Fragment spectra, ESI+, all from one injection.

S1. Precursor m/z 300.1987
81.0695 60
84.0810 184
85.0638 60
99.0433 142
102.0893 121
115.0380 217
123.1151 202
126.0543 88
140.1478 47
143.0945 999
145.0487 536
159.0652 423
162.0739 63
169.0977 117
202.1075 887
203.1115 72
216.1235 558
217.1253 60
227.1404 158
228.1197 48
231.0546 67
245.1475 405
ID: Low-mass fragments fit 84.0810 C5H10N+, 81.0695 C6H9+. Often a marker: 84.0810 (lysine or pipecolate immonium); isomers are possible. tR 206 s.

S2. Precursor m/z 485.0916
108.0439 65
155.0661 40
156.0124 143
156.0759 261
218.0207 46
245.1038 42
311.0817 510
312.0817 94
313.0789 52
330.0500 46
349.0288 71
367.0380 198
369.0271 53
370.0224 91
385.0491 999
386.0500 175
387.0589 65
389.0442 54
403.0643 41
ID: Low-mass fragments fit 156.0759 C6H10N3O2+. Formula candidates: C14H22N4O13P+ 0.08. tR 263 s.

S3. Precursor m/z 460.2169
81.0676 33
99.0450 48 C5H7O2+
102.0920 56 C5H12NO+
123.1165 313 C9H15+
145.0487 299 C6H9O4+
159.0295 39
162.0754 42 C6H12NO4+
202.1078 877 C9H16NO4+
203.0562 138 C8H11O6+
203.1125 101
204.0593 47
204.1104 45
220.0820 55 C8H14NO6+
260.1127 999 C11H18NO6+
261.1186 106
286.1284 78 C13H20NO6+
342.1946 35
460.2191 372 C21H34NO10+ (precursor)
ID: Tentative composition C21H34NO10+. Confidence 0.58. tR 187 s.
Chance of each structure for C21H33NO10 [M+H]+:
CC1(C)CC(OC(=O)CCC(=O)O)CC(C)(C)N1CCOC(=O)CCC(=O)OCC(=O)O (in silico): 0.11
other: 0.89

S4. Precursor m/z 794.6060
125.0002 29
146.9811 52
184.0730 999 C5H15NO4P+
185.0750 45
526.3265 17
605.5565 46
606.5516 145
607.5579 38
733.5186 21
735.5273 27
736.5352 18
737.5079 25
792.5853 35
794.6049 105 C46H85NO7P+ (precursor)
ID: Tentative composition C46H85NO7P+. The call may need more than this one scan. Confidence 0.65. tR 514 s.

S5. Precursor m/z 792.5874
81.0680 23
109.1002 31
125.0000 40 C2H6O4P+
146.9824 152
184.0733 999 C5H15NO4P+
185.0756 63
247.2421 28
305.2795 31
339.2880 22
341.3059 25
352.2822 31
587.5356 22
588.5500 29
591.5335 24
605.5515 469 C39H73O4+
606.5522 201
607.5518 25
613.5259 32
733.5118 125 C43H74O7P+ (C3H9N lost)
734.5208 76
735.5300 32
792.5863 137 C46H83NO7P+ (precursor)
ID: Tentatively the lipid PC O-38:6 (C46H82NO7P, [M+H]+). This scan alone may not settle the call. Confidence 0.62. tR 585 s.

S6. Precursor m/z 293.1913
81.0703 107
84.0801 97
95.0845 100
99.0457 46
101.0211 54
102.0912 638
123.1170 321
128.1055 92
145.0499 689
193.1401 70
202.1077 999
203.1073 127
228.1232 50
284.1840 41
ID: Low-mass fragments fit 123.1170 C9H15+, 84.0801 C5H10N+, 81.0703 C6H9+. tR 191 s.

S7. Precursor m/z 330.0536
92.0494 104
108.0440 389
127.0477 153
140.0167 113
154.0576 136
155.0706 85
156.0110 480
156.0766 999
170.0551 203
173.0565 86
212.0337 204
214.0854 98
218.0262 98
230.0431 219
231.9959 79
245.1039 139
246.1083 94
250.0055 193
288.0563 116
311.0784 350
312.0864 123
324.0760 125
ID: Low-mass fragments fit 170.0551 C6H8N3O3+, 92.0494 C6H6N+. Formula candidates: C15H12N3O4S+ 0.15. tR 260 s.

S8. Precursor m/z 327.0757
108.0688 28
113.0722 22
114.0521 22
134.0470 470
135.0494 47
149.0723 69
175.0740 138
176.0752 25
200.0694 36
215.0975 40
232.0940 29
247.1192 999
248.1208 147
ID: Losses from the precursor: SO3 to 247.1192. Formula candidates: C12H15N4O5S+ 0.20. tR 98 s.

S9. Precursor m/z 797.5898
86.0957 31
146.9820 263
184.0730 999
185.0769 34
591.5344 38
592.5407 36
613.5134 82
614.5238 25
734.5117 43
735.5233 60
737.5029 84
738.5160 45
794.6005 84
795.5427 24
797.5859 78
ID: Tentative composition C45H83NO8P+. tR 619 s.

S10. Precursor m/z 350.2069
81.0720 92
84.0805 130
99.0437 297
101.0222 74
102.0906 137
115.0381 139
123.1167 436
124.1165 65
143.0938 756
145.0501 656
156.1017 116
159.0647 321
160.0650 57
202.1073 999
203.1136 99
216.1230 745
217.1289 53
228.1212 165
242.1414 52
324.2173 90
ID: Low-mass fragments fit 123.1167 C9H15+, 115.0381 C5H7O3+, 84.0805 C5H10N+. Formula candidates: C18H28N3O4+ 0.27. tR 224 s.

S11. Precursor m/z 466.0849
108.0443 141 C6H6NO+
140.0166 49 C6H6NOS+
142.0630 52
154.0612 177 C6H8N3O2+ (*Nc1cc(OC)nc(OC)n1)
155.0688 541 C6H9N3O2+•
156.0106 999 C6H6NO2S+ (*S(=O)(=O)c1ccc(N)cc1)
156.0764 599 C6H10N3O2+ (*Nc1cc(OC)nc(OC)n1)
157.0114 52
157.0486 77 C7H9O4+
157.0820 62
170.0254 42
182.0854 41
183.0912 102
218.0248 163
243.0869 141
244.0892 52
245.1020 78
246.1083 148
310.0735 500 C14H16NO5S+
311.0157 63 C12H11N2O4S2+ (*S(=O)(=O)c1ccc(NS(=O)(=O)c2ccc(N)cc2)cc1)
311.0777 117
466.0840 938 C18H20N5O6S2+ (precursor)
ID: Likely COc1cc(NS(=O)(=O)c2ccc(NS(=O)(=O)c3ccc(N)cc3)cc2)nc(OC)n1 (C18H19N5O6S2, [M+H]+). Likely class: Benzene and substituted derivatives. Confidence 0.72. tR 298 s.
Chance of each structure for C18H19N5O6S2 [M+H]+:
COc1cc(NS(=O)(=O)c2ccc(NS(=O)(=O)c3ccc(N)cc3)cc2)nc(OC)n1: 0.72
other: 0.28

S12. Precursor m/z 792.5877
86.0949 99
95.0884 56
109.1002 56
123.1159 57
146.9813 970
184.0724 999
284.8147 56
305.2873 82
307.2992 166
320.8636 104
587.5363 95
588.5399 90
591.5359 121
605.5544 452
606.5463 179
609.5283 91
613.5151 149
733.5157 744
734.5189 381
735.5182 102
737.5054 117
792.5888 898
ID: Losses from the precursor: C3H9N to 733.5157. Low-mass fragments fit 123.1159 C9H15+. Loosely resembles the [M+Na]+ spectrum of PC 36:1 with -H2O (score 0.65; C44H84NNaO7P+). tR 615 s.

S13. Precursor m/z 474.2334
81.0702 32
99.0437 32
102.0937 28
115.0381 78 C5H7O3+
123.1165 154 C9H15+
159.0301 54
159.0644 209 C7H11O4+
160.0676 25
216.1230 999 C10H18NO4+
217.1244 132
242.1383 86 C12H20NO4+
260.1143 131 C11H18NO6+
277.1088 43
298.2002 25
474.2342 135 C22H36NO10+ (precursor)
ID: Tentative composition C22H36NO10+. Confidence 0.50. tR 216 s.

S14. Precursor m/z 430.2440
81.0698 28
84.0816 23
99.0436 42 C5H7O2+
102.0909 59 C5H12NO+
115.0388 113 C5H7O3+ (*C(=O)CCC(=O)OC)
123.1167 136 C9H15+
124.1204 22
159.0650 302 C7H11O4+ (*CCOC(=O)CCC(=O)OC)
160.0674 25
176.0908 31
216.1229 999 C10H18NO4+
217.1263 109
218.1281 15
242.1393 57 C12H20NO4+
243.1402 11
298.2025 15
430.2448 100 C21H36NO8+ (precursor)
ID: Likely COC(=O)CCC(=O)OCCN1C(C)(C)CC(OC(=O)CCC(=O)OC)CC1(C)C (C21H35NO8, [M+H]+). Likely class: Carboxylic acids and derivatives. Confidence 0.78. tR 234 s.
Chance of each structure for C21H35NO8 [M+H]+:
COC(=O)CCC(=O)OCCN1C(C)(C)CC(OC(=O)CCC(=O)OC)CC1(C)C: 0.78
other: 0.22

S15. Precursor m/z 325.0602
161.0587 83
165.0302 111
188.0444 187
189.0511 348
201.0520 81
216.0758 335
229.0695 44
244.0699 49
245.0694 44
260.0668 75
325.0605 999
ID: Formula candidates: C12H13N4O5S+ 0.47. tR 211 s.

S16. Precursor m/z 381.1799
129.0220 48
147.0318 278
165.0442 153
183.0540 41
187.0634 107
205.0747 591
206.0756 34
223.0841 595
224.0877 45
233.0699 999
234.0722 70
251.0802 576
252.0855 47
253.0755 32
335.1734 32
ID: Formula candidates: C14H29N4O6S+ 0.11. tR 115 s.

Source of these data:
MS platform: maXis
Method: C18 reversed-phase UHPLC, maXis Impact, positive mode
Run type: blank
Project: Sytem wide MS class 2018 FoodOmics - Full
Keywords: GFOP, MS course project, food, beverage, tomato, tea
